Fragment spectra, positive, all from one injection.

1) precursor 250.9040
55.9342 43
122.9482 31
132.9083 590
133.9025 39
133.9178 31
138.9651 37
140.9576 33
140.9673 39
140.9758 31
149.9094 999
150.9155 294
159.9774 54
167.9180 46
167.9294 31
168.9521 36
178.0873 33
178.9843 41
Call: Reads as inorganic or metal-containing ion. (p = 0.80). tR 0.3 min.

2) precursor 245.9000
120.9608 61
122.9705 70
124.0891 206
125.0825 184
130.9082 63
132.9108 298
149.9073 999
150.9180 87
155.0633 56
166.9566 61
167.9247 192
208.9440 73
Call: Reads as inorganic or metal-containing ion. (p = 0.80). tR 0.4 min.

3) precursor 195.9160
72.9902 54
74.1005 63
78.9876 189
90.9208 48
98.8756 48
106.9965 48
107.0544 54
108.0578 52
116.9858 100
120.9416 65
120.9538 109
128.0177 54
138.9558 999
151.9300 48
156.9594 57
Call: Reads as inorganic or metal-containing ion. (p = 0.65). tR 0.4 min.

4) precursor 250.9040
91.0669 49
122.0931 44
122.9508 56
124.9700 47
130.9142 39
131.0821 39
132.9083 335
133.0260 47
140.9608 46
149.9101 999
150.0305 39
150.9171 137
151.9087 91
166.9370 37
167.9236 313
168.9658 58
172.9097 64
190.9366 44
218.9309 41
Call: Reads as inorganic or metal-containing ion. (p = 0.80). tR 0.3 min.

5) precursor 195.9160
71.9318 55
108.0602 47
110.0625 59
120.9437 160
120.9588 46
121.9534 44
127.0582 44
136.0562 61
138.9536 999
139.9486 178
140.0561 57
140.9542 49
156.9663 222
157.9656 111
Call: Reads as inorganic or metal-containing ion. (p = 0.80). tR 0.4 min.

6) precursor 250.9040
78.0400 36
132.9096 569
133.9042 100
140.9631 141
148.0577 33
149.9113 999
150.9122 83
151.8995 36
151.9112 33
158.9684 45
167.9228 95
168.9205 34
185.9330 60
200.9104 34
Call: Reads as inorganic or metal-containing ion. (p = 0.80). tR 0.4 min.

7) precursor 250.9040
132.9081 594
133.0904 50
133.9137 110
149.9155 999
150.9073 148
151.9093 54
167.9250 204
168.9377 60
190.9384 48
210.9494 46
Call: Reads as inorganic or metal-containing ion. This scan alone may not settle the call. (p = 0.78). tR 0.4 min.

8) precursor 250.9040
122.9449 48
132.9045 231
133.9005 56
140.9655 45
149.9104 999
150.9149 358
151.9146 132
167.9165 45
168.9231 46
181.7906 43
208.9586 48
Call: Reads as inorganic or metal-containing ion. (p = 0.80). tR 0.4 min.

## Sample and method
Sample origin: Bacillus velezensis
MS platform: Xevo G2 Q-Tof
Study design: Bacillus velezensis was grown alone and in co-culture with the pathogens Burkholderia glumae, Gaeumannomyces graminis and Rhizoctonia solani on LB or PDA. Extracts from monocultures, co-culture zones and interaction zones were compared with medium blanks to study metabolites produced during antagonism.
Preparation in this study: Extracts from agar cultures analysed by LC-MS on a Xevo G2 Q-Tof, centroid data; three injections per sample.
Medium: LB
Treatment: monoculture (no co-culture partner)
Project: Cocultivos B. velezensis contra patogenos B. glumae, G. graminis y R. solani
